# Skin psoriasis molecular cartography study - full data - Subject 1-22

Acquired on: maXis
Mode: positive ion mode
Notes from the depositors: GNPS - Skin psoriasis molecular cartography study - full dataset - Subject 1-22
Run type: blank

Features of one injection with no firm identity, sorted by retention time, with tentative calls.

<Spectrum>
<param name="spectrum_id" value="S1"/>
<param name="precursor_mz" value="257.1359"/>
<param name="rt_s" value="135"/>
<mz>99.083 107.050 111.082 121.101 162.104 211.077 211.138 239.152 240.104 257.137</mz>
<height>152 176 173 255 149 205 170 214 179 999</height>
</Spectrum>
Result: Best ion formula, uncertain: C13H21O5+. A better scan would help confirm this.

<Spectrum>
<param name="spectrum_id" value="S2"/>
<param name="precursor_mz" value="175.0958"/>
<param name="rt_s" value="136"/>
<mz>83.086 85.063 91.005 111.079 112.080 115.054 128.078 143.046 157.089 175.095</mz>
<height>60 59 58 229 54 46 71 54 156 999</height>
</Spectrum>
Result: Ion C8H15O4+, likely [M+H]+ of C8H14O4; structure open.

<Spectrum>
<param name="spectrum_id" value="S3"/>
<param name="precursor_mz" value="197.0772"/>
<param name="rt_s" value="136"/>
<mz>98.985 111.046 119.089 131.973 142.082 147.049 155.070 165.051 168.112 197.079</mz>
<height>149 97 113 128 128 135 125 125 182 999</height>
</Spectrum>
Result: The ion is C8H14NaO4+. This ion alone may not settle the call.

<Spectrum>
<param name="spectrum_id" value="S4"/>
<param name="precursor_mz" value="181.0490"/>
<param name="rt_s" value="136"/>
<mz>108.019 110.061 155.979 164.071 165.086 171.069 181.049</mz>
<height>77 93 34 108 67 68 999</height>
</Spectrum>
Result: Best ion formula, uncertain: C9H9O4+. May be an in-source fragment.

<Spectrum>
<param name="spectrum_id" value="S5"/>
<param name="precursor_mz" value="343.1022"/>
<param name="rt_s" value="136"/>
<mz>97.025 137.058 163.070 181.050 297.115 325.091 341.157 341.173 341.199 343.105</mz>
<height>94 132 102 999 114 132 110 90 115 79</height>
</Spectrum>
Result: Best ion formula, uncertain: C15H19O9+.

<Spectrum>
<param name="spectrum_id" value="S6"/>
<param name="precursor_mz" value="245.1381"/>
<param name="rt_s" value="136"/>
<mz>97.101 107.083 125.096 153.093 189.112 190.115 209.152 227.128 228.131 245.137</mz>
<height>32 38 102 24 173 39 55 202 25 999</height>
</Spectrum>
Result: Best ion formula, uncertain: C12H21O5+. A better scan would help confirm this.

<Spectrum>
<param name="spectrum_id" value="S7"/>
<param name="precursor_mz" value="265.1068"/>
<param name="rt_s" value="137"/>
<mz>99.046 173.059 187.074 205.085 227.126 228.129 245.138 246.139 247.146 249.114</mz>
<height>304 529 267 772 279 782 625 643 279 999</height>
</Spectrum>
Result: The ion is C14H17O5+. Some main peaks are unassigned, so the spectrum may be mixed.

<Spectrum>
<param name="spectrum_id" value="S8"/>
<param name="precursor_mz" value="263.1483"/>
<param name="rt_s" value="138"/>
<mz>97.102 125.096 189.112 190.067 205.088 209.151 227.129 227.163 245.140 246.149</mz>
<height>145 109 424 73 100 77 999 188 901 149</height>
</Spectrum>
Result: Best ion formula, uncertain: C12H23O6+. This ion alone may not settle the call.

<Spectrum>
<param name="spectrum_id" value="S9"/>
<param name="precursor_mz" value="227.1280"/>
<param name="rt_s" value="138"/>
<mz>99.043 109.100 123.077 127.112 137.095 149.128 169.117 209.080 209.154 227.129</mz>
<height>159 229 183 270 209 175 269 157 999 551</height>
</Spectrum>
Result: Best ion formula, uncertain: C12H19O4+. Some main peaks are unassigned, so the spectrum may be mixed.

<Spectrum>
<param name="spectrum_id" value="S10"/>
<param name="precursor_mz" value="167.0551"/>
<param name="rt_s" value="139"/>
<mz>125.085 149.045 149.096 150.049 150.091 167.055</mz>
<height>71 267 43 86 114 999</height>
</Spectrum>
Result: Best ion formula, uncertain: C5H11O6+.

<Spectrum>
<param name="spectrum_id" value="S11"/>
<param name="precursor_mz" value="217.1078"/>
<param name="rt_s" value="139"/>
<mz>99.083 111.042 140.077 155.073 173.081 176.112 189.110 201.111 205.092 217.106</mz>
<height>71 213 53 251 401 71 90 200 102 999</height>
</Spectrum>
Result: Best ion formula, uncertain: C10H17O5+. The call may need more than this one scan.

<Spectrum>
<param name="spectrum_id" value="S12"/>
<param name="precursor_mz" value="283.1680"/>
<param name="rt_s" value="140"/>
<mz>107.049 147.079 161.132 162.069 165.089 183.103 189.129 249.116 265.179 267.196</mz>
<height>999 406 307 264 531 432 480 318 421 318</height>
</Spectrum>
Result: Best ion formula, uncertain: C19H23O2+. A better scan would help confirm this.

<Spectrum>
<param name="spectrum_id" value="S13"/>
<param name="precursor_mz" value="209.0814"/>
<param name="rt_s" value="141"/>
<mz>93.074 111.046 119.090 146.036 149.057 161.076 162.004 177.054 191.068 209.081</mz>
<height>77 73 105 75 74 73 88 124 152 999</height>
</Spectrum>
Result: Best ion formula, uncertain: C11H13O4+.

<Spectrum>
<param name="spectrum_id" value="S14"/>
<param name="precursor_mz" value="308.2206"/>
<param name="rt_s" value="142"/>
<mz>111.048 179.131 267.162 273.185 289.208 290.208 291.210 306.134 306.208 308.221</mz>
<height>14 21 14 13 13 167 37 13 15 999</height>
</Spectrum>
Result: The ion is C18H30NO3+. A better scan would help confirm this.

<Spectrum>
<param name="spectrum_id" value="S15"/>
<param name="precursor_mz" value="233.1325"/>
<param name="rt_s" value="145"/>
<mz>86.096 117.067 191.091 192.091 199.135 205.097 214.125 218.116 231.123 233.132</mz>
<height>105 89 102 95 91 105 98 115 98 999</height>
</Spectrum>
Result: Possibly a dimer of the ion at 117.067. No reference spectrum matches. No confident formula. By mass alone: 86.096 C5H12N+. Possible markers: 86.096 (leucine or isoleucine immonium).

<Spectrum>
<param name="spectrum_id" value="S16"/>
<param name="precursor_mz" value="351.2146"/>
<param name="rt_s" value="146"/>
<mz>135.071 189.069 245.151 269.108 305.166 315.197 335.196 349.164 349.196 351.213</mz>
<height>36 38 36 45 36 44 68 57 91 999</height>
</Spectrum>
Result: Best ion formula, uncertain: C20H31O5+. A better scan would help confirm this.

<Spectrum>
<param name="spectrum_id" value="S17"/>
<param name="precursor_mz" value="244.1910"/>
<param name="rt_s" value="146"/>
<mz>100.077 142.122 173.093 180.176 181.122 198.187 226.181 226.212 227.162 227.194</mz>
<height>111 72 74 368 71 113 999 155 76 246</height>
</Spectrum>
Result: The ion is C13H26NO3+. A better scan would help confirm this.

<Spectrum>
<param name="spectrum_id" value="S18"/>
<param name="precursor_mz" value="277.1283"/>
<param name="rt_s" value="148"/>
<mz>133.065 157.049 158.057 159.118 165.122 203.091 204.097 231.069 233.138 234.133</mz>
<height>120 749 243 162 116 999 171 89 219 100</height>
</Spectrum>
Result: Peaks explained: 233.138 C11H21O5+, 203.091 C9H15O5+, 157.049 C7H9O4+. [M+H]+ of C12H20O7; best candidate, uncertain: Triethyl citrate, CCOC(=O)CC(O)(CC(=O)OCC)C(=O)OCC. Class: Carboxylic acids and derivatives.
Candidates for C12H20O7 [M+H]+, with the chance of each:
- Triethyl citrate, CCOC(=O)CC(O)(CC(=O)OCC)C(=O)OCC (0.58)
- not listed (0.42)

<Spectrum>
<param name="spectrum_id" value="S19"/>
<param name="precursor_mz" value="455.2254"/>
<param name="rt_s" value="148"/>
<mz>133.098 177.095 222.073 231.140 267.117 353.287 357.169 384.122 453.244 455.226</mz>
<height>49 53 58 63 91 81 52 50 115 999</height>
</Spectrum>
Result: The ion is C21H36NaO9+. This ion alone may not settle the call.

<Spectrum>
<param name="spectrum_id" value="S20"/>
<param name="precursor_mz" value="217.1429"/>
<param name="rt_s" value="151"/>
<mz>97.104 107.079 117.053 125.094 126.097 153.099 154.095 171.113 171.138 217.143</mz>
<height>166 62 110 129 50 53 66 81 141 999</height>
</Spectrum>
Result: Best ion formula, uncertain: C11H21O4+. A better scan would help confirm this.

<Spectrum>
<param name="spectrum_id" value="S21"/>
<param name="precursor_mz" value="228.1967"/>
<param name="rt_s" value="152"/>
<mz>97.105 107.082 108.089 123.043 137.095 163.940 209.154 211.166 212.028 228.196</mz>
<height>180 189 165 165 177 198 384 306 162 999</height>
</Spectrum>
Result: Best ion formula, uncertain: C13H26NO2+. A better scan would help confirm this.

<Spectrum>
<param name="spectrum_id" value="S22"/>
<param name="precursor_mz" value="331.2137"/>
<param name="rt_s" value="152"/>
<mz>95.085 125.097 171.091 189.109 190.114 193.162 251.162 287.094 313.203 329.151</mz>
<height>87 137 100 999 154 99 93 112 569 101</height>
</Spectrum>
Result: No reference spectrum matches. No confident formula. Losses from the precursor: H2O to 313.203. By mass alone: 125.097 C8H13O+.

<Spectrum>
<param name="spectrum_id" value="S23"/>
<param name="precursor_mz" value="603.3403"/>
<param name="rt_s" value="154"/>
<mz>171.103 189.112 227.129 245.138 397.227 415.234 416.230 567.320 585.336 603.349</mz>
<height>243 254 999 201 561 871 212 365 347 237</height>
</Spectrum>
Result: Best ion formula, uncertain: C30H51O12+. A better scan would help confirm this.

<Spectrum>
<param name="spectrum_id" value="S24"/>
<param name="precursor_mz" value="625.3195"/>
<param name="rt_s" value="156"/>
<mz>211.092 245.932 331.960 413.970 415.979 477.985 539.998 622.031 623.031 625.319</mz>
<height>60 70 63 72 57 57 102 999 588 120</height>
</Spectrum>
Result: Best ion formula, uncertain: C30H50NaO12+. This ion alone may not settle the call. Some main peaks are unassigned, so the spectrum may be mixed.

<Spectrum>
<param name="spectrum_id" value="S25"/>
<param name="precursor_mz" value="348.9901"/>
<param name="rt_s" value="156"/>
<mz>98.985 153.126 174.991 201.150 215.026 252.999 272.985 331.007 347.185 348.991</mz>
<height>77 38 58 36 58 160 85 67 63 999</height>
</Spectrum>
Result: Best ion formula, uncertain: C9H18Cl3NaO4P+. This ion alone may not settle the call.

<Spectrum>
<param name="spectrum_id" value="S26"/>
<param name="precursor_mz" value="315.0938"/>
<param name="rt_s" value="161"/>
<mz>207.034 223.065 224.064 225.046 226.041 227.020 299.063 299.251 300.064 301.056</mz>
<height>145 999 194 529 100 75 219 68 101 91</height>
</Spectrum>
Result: Reads as siloxane background ion.

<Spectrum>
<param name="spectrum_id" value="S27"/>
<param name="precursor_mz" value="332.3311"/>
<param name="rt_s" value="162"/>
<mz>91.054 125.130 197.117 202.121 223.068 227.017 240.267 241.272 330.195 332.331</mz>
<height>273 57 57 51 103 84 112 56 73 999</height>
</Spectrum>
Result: Assigned ions: 240.267 C16H34N+, 91.054 C7H7+. Tentatively Benzyl-dimethyl-tetradecylammonium, CCCCCCCCCCCCCC[N+](C)(C)Cc1ccccc1 or a related isomer (C23H42N, [M]+).

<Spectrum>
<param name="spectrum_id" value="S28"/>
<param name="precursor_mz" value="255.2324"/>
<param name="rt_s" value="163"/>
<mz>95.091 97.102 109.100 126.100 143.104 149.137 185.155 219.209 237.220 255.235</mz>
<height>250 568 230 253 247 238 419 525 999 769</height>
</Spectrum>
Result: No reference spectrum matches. Candidate ion formulas, none certain: C16H31O2+, score 0.89. By mass alone: 97.102 C7H13+.

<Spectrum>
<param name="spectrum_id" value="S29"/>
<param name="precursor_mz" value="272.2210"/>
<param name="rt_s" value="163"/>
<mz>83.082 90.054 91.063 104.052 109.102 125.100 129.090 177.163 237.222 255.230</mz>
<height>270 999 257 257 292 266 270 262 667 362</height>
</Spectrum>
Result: Ion C15H30NO3+, likely [M+H]+ of C15H29NO3; structure open. Some main peaks are unassigned, so the spectrum may be mixed.

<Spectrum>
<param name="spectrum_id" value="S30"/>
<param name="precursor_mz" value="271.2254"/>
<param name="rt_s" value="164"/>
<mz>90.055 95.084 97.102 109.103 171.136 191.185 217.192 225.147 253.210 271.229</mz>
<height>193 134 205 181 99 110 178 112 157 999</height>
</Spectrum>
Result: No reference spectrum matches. No confident formula.
